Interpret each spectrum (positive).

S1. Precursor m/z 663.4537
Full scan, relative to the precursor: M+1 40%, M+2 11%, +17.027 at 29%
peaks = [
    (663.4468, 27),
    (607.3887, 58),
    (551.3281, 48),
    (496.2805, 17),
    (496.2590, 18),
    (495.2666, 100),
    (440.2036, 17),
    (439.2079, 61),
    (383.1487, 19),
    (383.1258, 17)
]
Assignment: [M+H]+ of C42H63O4P, probably Tris(2,4-di-tert-butylphenyl)phosphate, CC(C)(C)c1ccc(OP(=O)(Oc2ccc(C(C)(C)C)cc2C(C)(C)C)Oc2ccc(C(C)(C)C)cc2C(C)(C)C)c(C(C)(C)C)c1. Class: Organic phosphoric acids and derivatives. Eluted at 307 s. CE 20.
Candidates for C42H63O4P [M+H]+, with the chance of each: Tris(2,4-di-tert-butylphenyl)phosphate, CC(C)(C)c1ccc(OP(=O)(Oc2ccc(C(C)(C)C)cc2C(C)(C)C)Oc2ccc(C(C)(C)C)cc2C(C)(C)C)c(C(C)(C)C)c1 80%; other 20%
Fragment ions: m/z 663.4468 C42H64O4P+ precursor; m/z 607.3887 C38H56O4P+ (C4H8 lost); m/z 551.3281 C34H48O4P+; m/z 495.2666 C30H40O4P+; m/z 439.2079 C26H32O4P+

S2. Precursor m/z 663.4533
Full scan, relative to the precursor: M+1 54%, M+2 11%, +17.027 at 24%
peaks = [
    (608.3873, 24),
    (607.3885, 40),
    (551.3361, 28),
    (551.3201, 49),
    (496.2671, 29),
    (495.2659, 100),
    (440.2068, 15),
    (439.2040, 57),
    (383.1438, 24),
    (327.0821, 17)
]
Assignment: [M+H]+ of C42H63O4P, probably Tris(2,4-di-tert-butylphenyl)phosphate, CC(C)(C)c1ccc(OP(=O)(Oc2ccc(C(C)(C)C)cc2C(C)(C)C)Oc2ccc(C(C)(C)C)cc2C(C)(C)C)c(C(C)(C)C)c1. Class: Organic phosphoric acids and derivatives. Eluted at 303 s. CE 20.
Candidates for C42H63O4P [M+H]+, with the chance of each: Tris(2,4-di-tert-butylphenyl)phosphate, CC(C)(C)c1ccc(OP(=O)(Oc2ccc(C(C)(C)C)cc2C(C)(C)C)Oc2ccc(C(C)(C)C)cc2C(C)(C)C)c(C(C)(C)C)c1 82%; other 18%
Fragment ions: m/z 607.3885 C38H56O4P+ (C4H8 lost); m/z 495.2659 C30H40O4P+; m/z 439.2040 C26H32O4P+; m/z 383.1438 C22H24O4P+

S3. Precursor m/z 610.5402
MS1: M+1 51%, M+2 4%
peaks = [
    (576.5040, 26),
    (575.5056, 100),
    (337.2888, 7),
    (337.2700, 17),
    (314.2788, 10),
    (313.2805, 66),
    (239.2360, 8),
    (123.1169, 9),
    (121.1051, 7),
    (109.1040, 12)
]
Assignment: The ion is C37H72NO5+. Class: Glycerolipids. A better scan would help confirm this. Eluted at 311 s. CE 20.
Fragment ions: m/z 576.5040 C36H66NO4+ (CH6O lost); m/z 575.5056 C37H67O4+ (H2O + NH3 lost); m/z 337.2700 C21H37O3+; m/z 239.2360 C16H31O+; m/z 123.1169 C9H15+

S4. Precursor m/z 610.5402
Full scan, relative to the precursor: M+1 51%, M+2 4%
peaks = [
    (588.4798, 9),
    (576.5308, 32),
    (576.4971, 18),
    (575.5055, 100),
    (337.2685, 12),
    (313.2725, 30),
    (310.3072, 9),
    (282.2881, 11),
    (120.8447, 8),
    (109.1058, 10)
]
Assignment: Ion formula probably C37H72NO5+. Eluted at 311 s. CE 20.
Fragment ions: m/z 576.4971 C36H66NO4+ (CH6O lost); m/z 575.5055 C37H67O4+ (H2O + NH3 lost); m/z 313.2725 C19H37O3+; m/z 310.3072 C20H40NO+

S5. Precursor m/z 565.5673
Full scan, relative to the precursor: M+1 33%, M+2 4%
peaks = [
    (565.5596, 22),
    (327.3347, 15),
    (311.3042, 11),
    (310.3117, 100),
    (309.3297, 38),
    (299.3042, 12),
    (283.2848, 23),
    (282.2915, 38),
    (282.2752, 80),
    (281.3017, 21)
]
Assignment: [M+H]+ of C36H72N2O2; probably N-[2-(hexadecanoylamino)ethyl]octadecanamide, CCCCCCCCCCCCCCCCCC(=O)NCCNC(=O)CCCCCCCCCCCCCCC or a near isomer. Eluted at 309 s. CE 20.
Candidates for C36H72N2O2 [M+H]+, with the chance of each: N-[2-(hexadecanoylamino)ethyl]octadecanamide, CCCCCCCCCCCCCCCCCC(=O)NCCNC(=O)CCCCCCCCCCCCCCC 70%; other 30%
Fragment ions: m/z 327.3347 C20H43N2O+; m/z 311.3042 C19H39N2O+; m/z 310.3117 C20H40NO+; m/z 309.3297 C20H41N2+; m/z 299.3042 C18H39N2O+

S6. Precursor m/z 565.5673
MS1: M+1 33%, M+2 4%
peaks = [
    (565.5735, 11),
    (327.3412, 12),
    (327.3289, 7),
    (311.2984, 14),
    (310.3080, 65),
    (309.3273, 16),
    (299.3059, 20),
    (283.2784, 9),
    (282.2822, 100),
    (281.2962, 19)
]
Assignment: [M+H]+ of C36H72N2O2; probably N-[2-(hexadecanoylamino)ethyl]octadecanamide, CCCCCCCCCCCCCCCCCC(=O)NCCNC(=O)CCCCCCCCCCCCCCC or a near isomer. Class: Fatty Acyls. Eluted at 309 s. CE 20.
Candidates for C36H72N2O2 [M+H]+, with the chance of each: N-[2-(hexadecanoylamino)ethyl]octadecanamide, CCCCCCCCCCCCCCCCCC(=O)NCCNC(=O)CCCCCCCCCCCCCCC 72%; other 28%
Fragment ions: m/z 565.5735 C36H73N2O2+ precursor; m/z 327.3289 C21H43O2+; m/z 310.3080 C20H40NO+; m/z 309.3273 C20H41N2+; m/z 299.3059 C18H39N2O+; m/z 282.2822 C18H36NO+; m/z 281.2962 C18H37N2+

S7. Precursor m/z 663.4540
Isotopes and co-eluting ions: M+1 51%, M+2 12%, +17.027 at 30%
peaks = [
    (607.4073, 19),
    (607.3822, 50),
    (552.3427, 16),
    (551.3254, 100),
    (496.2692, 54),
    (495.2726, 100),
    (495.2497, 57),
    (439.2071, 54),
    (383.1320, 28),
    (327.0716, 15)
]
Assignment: The ion is C42H64O4P+. Some main peaks are unassigned, so the spectrum may be mixed. Eluted at 308 s. CE 20.

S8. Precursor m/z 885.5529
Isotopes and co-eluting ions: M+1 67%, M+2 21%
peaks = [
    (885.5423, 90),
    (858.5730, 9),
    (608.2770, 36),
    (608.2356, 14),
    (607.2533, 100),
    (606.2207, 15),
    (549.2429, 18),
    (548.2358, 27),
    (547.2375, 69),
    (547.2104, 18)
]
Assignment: Ion C55H73N4O6+, likely [M+H]+ of C55H72N4O6; structure open. Class: Tetrapyrroles and derivatives. A better scan would help confirm this. Eluted at 313 s. CE 20.
Candidates for C55H72N4O6 [M+H]+, with the chance of each: C=CC1=C(C)C2=NC1=CC1=NC(=C(CC)C1=CO)C=c1[nH]c3c(c1C)C(=O)C(C(=O)OC)C=3C1=NC(=C2)C(C)C1CCC(=O)OCC=C(C)CCCC(C)CCCC(C)CCCC(C)C 30%; C=CC1=C(C)C2=NC1=CC1=NC(=CC3=NC4=C(C5=NC(=C2)C(C)C5CCC(=O)OCC=C(C)CCCC(C)CCCC(C)CCCC(C)C)C(O)(C(=O)OC)C(=O)C4=C3C)C(CC)=C1C 6%; C=CC1=C2C=C3N=C(C=c4[nH]c5c(c4C)C(=O)C(C(=O)OC)C=5C4=NC(=CC(=N2)C1=CO)C(C)C4CCC(=O)OCC=C(C)CCCC(C)CCCC(C)CCCC(C)C)C(CC)=C3C 3%; other 61%
Fragment ions: m/z 885.5423 C55H73N4O6+ precursor; m/z 608.2770 C36H38N3O6+; m/z 607.2533 C35H35N4O6+; m/z 547.2375 C33H31N4O4+; m/z 547.2104 C35H31O6+

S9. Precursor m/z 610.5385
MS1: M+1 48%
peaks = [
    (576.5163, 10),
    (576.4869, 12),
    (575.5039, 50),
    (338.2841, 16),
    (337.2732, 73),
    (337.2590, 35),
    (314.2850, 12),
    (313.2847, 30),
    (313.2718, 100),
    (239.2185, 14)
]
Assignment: The ion is C37H72NO5+. Class: Glycerolipids. A better scan would help confirm this. Eluted at 303 s. CE 20.
Fragment ions: m/z 575.5039 C37H67O4+ (H2O + NH3 lost); m/z 337.2732 C21H37O3+; m/z 314.2850 C22H36N+; m/z 313.2718 C19H37O3+

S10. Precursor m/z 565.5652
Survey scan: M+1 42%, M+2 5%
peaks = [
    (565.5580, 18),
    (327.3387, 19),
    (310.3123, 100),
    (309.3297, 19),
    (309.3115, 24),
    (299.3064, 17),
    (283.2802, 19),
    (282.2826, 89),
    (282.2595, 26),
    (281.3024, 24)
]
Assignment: The ion is C36H73N2O2+. A better scan would help confirm this. Some main peaks are unassigned, so the spectrum may be mixed. Eluted at 311 s. CE 20.

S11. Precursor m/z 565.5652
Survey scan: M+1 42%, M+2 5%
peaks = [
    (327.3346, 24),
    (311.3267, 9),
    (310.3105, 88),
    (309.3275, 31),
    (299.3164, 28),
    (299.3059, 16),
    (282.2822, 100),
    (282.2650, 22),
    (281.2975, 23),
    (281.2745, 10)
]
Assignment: [M+H]+ of C36H72N2O2; probably N-[2-(hexadecanoylamino)ethyl]octadecanamide, CCCCCCCCCCCCCCCCCC(=O)NCCNC(=O)CCCCCCCCCCCCCCC or a near isomer. Eluted at 311 s. CE 20.
Candidates for C36H72N2O2 [M+H]+, with the chance of each: N-[2-(hexadecanoylamino)ethyl]octadecanamide, CCCCCCCCCCCCCCCCCC(=O)NCCNC(=O)CCCCCCCCCCCCCCC 71%; other 29%
Fragment ions: m/z 327.3346 C20H43N2O+; m/z 310.3105 C20H40NO+; m/z 309.3275 C20H41N2+; m/z 299.3059 C18H39N2O+; m/z 282.2822 C18H36NO+; m/z 281.2975 C18H37N2+

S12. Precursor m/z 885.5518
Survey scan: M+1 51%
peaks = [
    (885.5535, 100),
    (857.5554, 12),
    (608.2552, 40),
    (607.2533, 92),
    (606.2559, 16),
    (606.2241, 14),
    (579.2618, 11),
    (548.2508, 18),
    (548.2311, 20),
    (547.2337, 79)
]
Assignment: Ion C55H73N4O6+, likely [M+H]+ of C55H72N4O6; structure open. Class: Tetrapyrroles and derivatives. Eluted at 312 s. CE 20.
Candidates for C55H72N4O6 [M+H]+, with the chance of each: C=CC1=C(C)C2=NC1=CC1=NC(=C(CC)C1=CO)C=c1[nH]c3c(c1C)C(=O)C(C(=O)OC)C=3C1=NC(=C2)C(C)C1CCC(=O)OCC=C(C)CCCC(C)CCCC(C)CCCC(C)C 30%; C=CC1=C(C)C2=NC1=CC1=NC(=CC3=NC4=C(C5=NC(=C2)C(C)C5CCC(=O)OCC=C(C)CCCC(C)CCCC(C)CCCC(C)C)C(O)(C(=O)OC)C(=O)C4=C3C)C(CC)=C1C 7%; C=CC1=C2C=C3N=C(C=c4[nH]c5c(c4C)C(=O)C(C(=O)OC)C=5C4=NC(=CC(=N2)C1=CO)C(C)C4CCC(=O)OCC=C(C)CCCC(C)CCCC(C)CCCC(C)C)C(CC)=C3C 4%; other 59%
Fragment ions: m/z 885.5535 C55H73N4O6+ precursor; m/z 857.5554 C54H73N4O5+ (CO lost); m/z 607.2533 C35H35N4O6+; m/z 606.2559 C36H36N3O6+; m/z 579.2618 C34H35N4O5+; m/z 548.2508 C34H34N3O4+; m/z 547.2337 C33H31N4O4+

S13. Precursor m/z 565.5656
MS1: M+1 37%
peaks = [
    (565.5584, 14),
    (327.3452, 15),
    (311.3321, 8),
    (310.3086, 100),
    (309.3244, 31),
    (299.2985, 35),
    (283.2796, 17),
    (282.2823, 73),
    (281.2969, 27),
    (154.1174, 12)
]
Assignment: [M+H]+ of C36H72N2O2; probably N-[2-(hexadecanoylamino)ethyl]octadecanamide, CCCCCCCCCCCCCCCCCC(=O)NCCNC(=O)CCCCCCCCCCCCCCC or a near isomer. Eluted at 310 s. CE 20.
Candidates for C36H72N2O2 [M+H]+, with the chance of each: N-[2-(hexadecanoylamino)ethyl]octadecanamide, CCCCCCCCCCCCCCCCCC(=O)NCCNC(=O)CCCCCCCCCCCCCCC 71%; other 29%
Fragment ions: m/z 311.3321 C21H43O+; m/z 310.3086 C20H40NO+; m/z 309.3244 C20H41N2+; m/z 282.2823 C18H36NO+; m/z 281.2969 C18H37N2+

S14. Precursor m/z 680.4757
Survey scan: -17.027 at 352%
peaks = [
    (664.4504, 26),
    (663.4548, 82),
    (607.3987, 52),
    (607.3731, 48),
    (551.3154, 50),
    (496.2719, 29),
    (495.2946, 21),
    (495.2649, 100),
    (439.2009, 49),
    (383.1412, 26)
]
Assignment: Ion formula probably C42H67NO4P+. Class: Organic phosphoric acids and derivatives. Another ion of the same compound would help confirm this. Eluted at 306 s. CE 20.
Fragment ions: m/z 664.4504 C41H63NO4P+ (CH4 lost); m/z 663.4548 C42H64O4P+ (NH3 lost); m/z 495.2649 C30H40O4P+; m/z 439.2009 C26H32O4P+; m/z 383.1412 C22H24O4P+

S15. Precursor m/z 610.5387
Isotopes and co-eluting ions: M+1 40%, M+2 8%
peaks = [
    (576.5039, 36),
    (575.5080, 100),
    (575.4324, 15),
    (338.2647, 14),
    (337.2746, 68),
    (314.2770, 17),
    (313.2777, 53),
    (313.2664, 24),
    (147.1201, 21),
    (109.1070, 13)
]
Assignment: The ion is C37H72NO5+. Class: Glycerolipids. A better scan would help confirm this. Eluted at 309 s. CE 20.
Fragment ions: m/z 576.5039 C36H66NO4+ (CH6O lost); m/z 575.5080 C37H67O4+ (H2O + NH3 lost); m/z 337.2746 C21H37O3+

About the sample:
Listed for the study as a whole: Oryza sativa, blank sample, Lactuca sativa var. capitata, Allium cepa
Mass spectrometer: Waters Xevo G2 Q-Tof
This injection: tissue: fruit storage parenchyma(fruit flesh); organism: Cucumis sativus
Data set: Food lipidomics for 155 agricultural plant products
